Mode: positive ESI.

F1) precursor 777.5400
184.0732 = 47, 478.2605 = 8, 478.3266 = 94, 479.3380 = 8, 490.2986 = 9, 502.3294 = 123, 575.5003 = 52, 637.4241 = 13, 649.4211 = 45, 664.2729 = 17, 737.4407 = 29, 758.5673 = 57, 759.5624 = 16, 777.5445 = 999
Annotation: Probably PS 34:2, C40H74NO10P, as [M+NH4]+. A better scan would help confirm this. Confidence 0.71. RT 6.5 min.
Peak assignments: 184.0732: C5H15NO4P+; 478.2605: C22H41NO8P+; 479.3380: C28H47O6+; 502.3294: C26H49NO6P+; 575.5003: C32H67N2O6+; 637.4241: C31H62N2O9P+; 777.5445: C40H78N2O10P+ precursor

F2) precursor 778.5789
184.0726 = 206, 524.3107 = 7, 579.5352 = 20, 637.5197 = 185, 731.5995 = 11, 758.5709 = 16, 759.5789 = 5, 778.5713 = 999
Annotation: Best ion formula, uncertain: C45H81NO7P+. A better scan would help confirm this. Confidence 0.55. RT 6.6 min.
Peak assignments: 184.0726: C5H15NO4P+; 579.5352: C37H71O4+; 778.5713: C45H81NO7P+ precursor

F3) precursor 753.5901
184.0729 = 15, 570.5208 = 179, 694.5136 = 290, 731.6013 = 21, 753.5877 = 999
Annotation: Probably SM 36:1;O2, C41H83N2O6P, as [M+Na]+. Confidence 0.90. RT 6.7 min.
Peak assignments: 694.5136: C38H74NNaO6P+ loss of C3H9N; 753.5877: C41H83N2NaO6P+ precursor

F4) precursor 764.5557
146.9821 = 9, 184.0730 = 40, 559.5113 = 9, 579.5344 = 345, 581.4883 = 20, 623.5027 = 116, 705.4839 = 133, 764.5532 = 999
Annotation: Probably PC O-34:3, C42H80NO7P, as [M+Na]+. This ion alone may not settle the call. Confidence 0.86. RT 6.7 min.
Peak assignments: 705.4839: C39H71NaO7P+ loss of C3H9N; 764.5532: C42H80NNaO7P+ precursor

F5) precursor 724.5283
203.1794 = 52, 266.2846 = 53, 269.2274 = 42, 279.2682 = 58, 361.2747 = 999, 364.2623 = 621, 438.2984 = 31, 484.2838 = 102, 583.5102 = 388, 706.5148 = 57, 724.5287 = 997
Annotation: Tentatively the lipid PE O-36:5 (C41H74NO7P, [M+H]+). Confidence 0.59. RT 6.7 min.
Peak assignments: 203.1794: C15H23+; 266.2846: C18H36N+; 269.2274: C20H29+; 279.2682: C19H35O+; 361.2747: C23H37O3+; 484.2838: C25H43NO6P+; 583.5102: C39H67O3+; 706.5148: C41H73NO6P+ loss of H2O; 724.5287: C41H75NO7P+ precursor

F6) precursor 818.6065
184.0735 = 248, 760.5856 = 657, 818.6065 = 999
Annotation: Ion formula C48H85NO7P+; adduct and structure open. A better scan would help confirm this. RT 6.8 min.

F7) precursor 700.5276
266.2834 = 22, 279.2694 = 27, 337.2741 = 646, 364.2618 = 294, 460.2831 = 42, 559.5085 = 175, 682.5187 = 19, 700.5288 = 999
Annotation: Tentatively the lipid PE O-34:3 (C39H74NO7P, [M+H]+). Confidence 0.58. RT 6.8 min.
Peak assignments: 279.2694: C19H35O+; 337.2741: C21H37O3+; 460.2831: C23H43NO6P+; 559.5085: C37H67O3+; 700.5288: C39H75NO7P+ precursor

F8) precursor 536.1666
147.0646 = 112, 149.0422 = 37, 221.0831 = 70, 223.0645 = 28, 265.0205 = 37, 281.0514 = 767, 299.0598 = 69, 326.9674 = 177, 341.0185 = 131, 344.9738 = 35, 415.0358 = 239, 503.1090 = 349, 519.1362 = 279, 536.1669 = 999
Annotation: Likely siloxane background ion. Confidence 0.95. RT 7.0 min.

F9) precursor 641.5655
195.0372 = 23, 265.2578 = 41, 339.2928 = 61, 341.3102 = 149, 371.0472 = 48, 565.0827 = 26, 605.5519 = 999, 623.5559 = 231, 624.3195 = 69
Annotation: Likely inorganic or metal-containing ion. Confidence 0.80. RT 7.1 min.

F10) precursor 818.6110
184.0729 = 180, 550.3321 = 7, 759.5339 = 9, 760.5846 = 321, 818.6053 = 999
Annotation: Best ion formula, uncertain: C48H85NO7P+. RT 7.2 min.

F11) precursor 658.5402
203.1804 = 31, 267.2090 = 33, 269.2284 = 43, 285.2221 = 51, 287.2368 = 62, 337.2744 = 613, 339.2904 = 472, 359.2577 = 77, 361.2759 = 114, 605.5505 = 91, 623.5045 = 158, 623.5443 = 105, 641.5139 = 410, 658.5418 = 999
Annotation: Best ion formula, uncertain: C41H72NO5+. RT 7.3 min.
Peak assignments: 203.1804: C15H23+; 269.2284: C20H29+; 285.2221: C20H29O+; 287.2368: C20H31O+; 337.2744: C21H37O3+; 339.2904: C21H39O3+; 359.2577: C23H35O3+; 361.2759: C23H37O3+; 623.5045: C41H67O4+ loss of H2O + NH3; 641.5139: C41H69O5+ loss of NH3; 658.5418: C41H72NO5+ precursor

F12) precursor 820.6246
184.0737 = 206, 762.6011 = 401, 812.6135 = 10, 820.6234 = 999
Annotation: Best ion formula, uncertain: C48H87NO7P+. A better scan would help confirm this. RT 7.3 min.

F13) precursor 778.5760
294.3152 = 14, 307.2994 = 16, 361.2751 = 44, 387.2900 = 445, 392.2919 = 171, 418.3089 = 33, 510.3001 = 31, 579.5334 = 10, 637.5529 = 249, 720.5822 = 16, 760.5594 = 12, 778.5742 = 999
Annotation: Tentatively the lipid PE O-40:6 (C45H80NO7P, [M+H]+). Confidence 0.55. RT 7.4 min.
Peak assignments: 361.2751: C23H37O3+; 387.2900: C25H39O3+; 392.2919: C20H43NO4P+; 510.3001: C27H45NO6P+; 778.5742: C45H81NO7P+ precursor

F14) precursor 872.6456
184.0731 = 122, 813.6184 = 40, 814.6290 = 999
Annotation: Best ion formula, uncertain: C50H90NNaO7P+. The selected precursor is its M+2 isotope peak. Confidence 0.52. RT 7.5 min.

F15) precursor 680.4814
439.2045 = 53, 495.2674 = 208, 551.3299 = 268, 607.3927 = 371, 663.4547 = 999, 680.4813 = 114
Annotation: Likely Tris(2,4-di-tert-butylphenyl)phosphate, CC(C)(C)c1ccc(OP(=O)(Oc2ccc(C(C)(C)C)cc2C(C)(C)C)Oc2ccc(C(C)(C)C)cc2C(C)(C)C)c(C(C)(C)C)c1 or a close isomer (C42H63O4P, [M+NH4]+). Likely class: Organic phosphoric acids and derivatives. Confidence 0.78. RT 7.7 min.
Peak assignments: 439.2045: C26H32O4P+; 495.2674: C30H40O4P+; 551.3299: C34H48O4P+; 607.3927: C38H56O4P+ loss of C4H11N; 663.4547: C42H64O4P+ loss of NH3; 680.4813: C42H67NO4P+ precursor
Candidates for C42H63O4P [M+NH4]+, with the chance of each: Tris(2,4-di-tert-butylphenyl)phosphate, CC(C)(C)c1ccc(OP(=O)(Oc2ccc(C(C)(C)C)cc2C(C)(C)C)Oc2ccc(C(C)(C)C)cc2C(C)(C)C)c(C(C)(C)C)c1: 0.41; tris(3,5-ditert-butylphenyl) phosphate, CC(C)(C)c1cc(OP(=O)(Oc2cc(C(C)(C)C)cc(C(C)(C)C)c2)Oc2cc(C(C)(C)C)cc(C(C)(C)C)c2)cc(C(C)(C)C)c1: 0.04; other: 0.55

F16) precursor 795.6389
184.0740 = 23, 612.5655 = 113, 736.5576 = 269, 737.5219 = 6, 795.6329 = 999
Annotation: Best ion formula, uncertain: C44H89N2NaO6P+. A better scan would help confirm this. RT 7.7 min.

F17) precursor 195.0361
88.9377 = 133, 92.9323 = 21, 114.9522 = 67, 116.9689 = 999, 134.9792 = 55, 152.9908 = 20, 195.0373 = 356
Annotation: Likely inorganic or metal-containing ion. Confidence 0.80. RT 7.8 min.

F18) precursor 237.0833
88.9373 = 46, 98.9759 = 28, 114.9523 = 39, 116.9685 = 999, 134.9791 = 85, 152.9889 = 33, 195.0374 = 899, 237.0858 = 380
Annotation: Probably not a sample metabolite as such: calcium adduct ion, CaC8H21O3S+. Confidence 0.93. RT 7.8 min.

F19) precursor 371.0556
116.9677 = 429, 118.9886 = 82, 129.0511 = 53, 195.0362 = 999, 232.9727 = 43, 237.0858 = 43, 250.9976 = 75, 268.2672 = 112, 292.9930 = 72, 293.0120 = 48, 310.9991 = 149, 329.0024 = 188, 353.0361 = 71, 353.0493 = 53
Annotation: Likely metal adduct ion. Confidence 0.78. RT 7.9 min.

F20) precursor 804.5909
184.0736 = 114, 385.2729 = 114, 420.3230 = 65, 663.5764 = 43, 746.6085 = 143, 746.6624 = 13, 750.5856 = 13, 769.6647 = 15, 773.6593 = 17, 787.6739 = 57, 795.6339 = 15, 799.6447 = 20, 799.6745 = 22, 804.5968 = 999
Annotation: Ion formula C47H83NO7P+; adduct and structure open. Likely class: Glycerophospholipids. Confidence 0.94. RT 7.9 min.
Peak assignments: 184.0736: C5H15NO4P+; 420.3230: C22H47NO4P+; 663.5764: C45H75O3+; 750.5856: C44H81NO6P+ loss of C3H2O; 804.5968: C47H83NO7P+ precursor

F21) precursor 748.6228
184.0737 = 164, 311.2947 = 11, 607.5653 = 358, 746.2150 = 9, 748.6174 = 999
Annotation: Probably PC O-34:0, C42H86NO7P, as [M+H]+. A better scan would help confirm this. Confidence 0.81. RT 7.9 min.
Peak assignments: 184.0737: C5H15NO4P+; 607.5653: C39H75O4+; 748.6174: C42H87NO7P+ precursor

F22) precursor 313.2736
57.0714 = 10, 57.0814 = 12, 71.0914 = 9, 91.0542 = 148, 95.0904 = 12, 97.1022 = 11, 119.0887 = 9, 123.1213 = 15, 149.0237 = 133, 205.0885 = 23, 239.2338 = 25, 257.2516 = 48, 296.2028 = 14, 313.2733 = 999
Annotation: Ion formula C19H37O3+; adduct and structure open. Possibly formed in the source. RT 8.0 min.

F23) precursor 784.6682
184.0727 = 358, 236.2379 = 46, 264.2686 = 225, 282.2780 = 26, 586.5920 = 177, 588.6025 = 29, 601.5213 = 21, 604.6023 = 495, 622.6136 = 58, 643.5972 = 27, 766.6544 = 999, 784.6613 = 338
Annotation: Neutral losses: H2O to 766.6544, C6H12O6 to 604.6023. RT 8.0 min.

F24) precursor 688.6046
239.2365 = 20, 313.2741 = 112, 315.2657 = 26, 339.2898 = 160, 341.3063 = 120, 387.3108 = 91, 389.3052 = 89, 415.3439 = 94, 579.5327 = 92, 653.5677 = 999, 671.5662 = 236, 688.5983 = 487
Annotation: Ion C40H82NO7+, likely [M+NH4]+ of C40H78O7; structure open. RT 8.0 min.

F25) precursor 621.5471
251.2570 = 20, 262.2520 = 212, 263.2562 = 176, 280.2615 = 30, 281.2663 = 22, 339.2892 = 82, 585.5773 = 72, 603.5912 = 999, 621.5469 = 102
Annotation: Best ion formula, uncertain: C39H73O5+. Some main peaks are unassigned, so the spectrum may be mixed. RT 8.2 min.

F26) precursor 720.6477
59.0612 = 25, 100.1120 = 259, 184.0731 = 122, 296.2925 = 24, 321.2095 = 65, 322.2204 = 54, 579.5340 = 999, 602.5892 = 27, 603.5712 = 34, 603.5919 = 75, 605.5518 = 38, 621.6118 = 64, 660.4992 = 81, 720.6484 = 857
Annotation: Best ion formula, uncertain: C45H86NO5+. A better scan would help confirm this. Confidence 0.77. RT 8.2 min.
Peak assignments: 100.1120: C6H14N+; 184.0731: C9H12O4+•; 579.5340: C37H71O4+; 720.6484: C45H86NO5+ precursor
Candidates for C45H85NO5 [M+H]+, with the chance of each: CCCCCCCCC=CCCCCCCCC(=O)OCC(COCCN(CC)CC)OC(=O)CCCCCCCC=CCCCCCCCC: 0.18; other: 0.82

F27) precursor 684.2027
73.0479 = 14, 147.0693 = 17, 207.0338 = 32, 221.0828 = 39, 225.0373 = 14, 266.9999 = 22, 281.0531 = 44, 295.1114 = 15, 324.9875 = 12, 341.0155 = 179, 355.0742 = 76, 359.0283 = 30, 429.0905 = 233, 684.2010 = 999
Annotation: Likely siloxane background ion. Confidence 0.95. RT 8.2 min.

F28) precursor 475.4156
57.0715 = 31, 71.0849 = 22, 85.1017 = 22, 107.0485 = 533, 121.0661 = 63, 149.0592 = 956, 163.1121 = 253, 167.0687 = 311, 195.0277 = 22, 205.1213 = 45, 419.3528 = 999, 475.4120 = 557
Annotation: [M+H]+ of C31H54O3; a weak lead is octadecyl 3-(3-tert-butyl-4-hydroxyphenyl)propanoate, CCCCCCCCCCCCCCCCCCOC(=O)CCc1ccc(O)c(C(C)(C)C)c1 or something close to it. Likely class: Fatty Acyls. Confidence 0.58. RT 8.2 min.
Peak assignments: 107.0485: C7H7O+; 121.0661: C8H9O+; 149.0592: C9H9O2+; 163.1121: C11H15O+; 205.1213: C13H17O2+; 419.3528: C27H47O3+ loss of C4H8; 475.4120: C31H55O3+ precursor
Candidates for C31H54O3 [M+H]+, with the chance of each: octadecyl 3-(3-tert-butyl-4-hydroxyphenyl)propanoate, CCCCCCCCCCCCCCCCCCOC(=O)CCc1ccc(O)c(C(C)(C)C)c1: 0.58; tetradecyl 3-(3,5-ditert-butyl-4-hydroxyphenyl)propanoate, CCCCCCCCCCCCCCOC(=O)CCc1cc(C(C)(C)C)c(O)c(C(C)(C)C)c1: 0.06; octadecan-2-yl 3-(3-tert-butyl-4-hydroxyphenyl)propanoate, CCCCCCCCCCCCCCCCC(C)OC(=O)CCc1ccc(O)c(C(C)(C)C)c1: 0.04; octadecyl 3-(2-tert-butyl-4-hydroxyphenyl)propanoate, CCCCCCCCCCCCCCCCCCOC(=O)CCc1ccc(O)cc1C(C)(C)C: 0.04; other: 0.28

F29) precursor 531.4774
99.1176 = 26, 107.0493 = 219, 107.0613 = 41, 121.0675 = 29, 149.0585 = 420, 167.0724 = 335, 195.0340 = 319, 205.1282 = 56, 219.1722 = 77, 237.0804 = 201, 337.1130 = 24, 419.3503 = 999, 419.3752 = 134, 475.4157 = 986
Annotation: [M+H]+ of C35H62O3; a weak lead is Irganox 1076, CCCCCCCCCCCCCCCCCCOC(=O)CCc1cc(C(C)(C)C)c(O)c(C(C)(C)C)c1 or something close to it. Likely class: Fatty Acyls. A better scan would help confirm this. Confidence 0.52. RT 8.3 min.
Peak assignments: 107.0493: C7H7O+; 419.3503: C27H47O3+; 475.4157: C31H55O3+ loss of C4H8
Candidates for C35H62O3 [M+H]+, with the chance of each: Irganox 1076, CCCCCCCCCCCCCCCCCCOC(=O)CCc1cc(C(C)(C)C)c(O)c(C(C)(C)C)c1: 0.52; octadecyl 3-(2,3-ditert-butyl-4-hydroxyphenyl)propanoate, CCCCCCCCCCCCCCCCCCOC(=O)CCc1ccc(O)c(C(C)(C)C)c1C(C)(C)C: 0.08; octadecyl 3-(2,6-ditert-butyl-4-hydroxyphenyl)propanoate, CCCCCCCCCCCCCCCCCCOC(=O)CCc1c(C(C)(C)C)cc(O)cc1C(C)(C)C: 0.06; CC(C)CCCCCCCCCCCCCCCOC(=O)CCc1cc(C(C)(C)C)c(O)c(C(C)(C)C)c1: 0.04; CCCCCCCCCCCCCCCCC(C)OC(=O)CCc1cc(C(C)(C)C)c(O)c(C(C)(C)C)c1: 0.03; other: 0.27

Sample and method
Organism or sample type: Homo sapiens
Run details: clinical group: bipolar disorder (type I); material: fasted plasma; method: positive mode QTOF
Dataset: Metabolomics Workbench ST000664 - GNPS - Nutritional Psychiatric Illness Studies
Tags: Metabolomics Workbench, ST000664, MS analysis
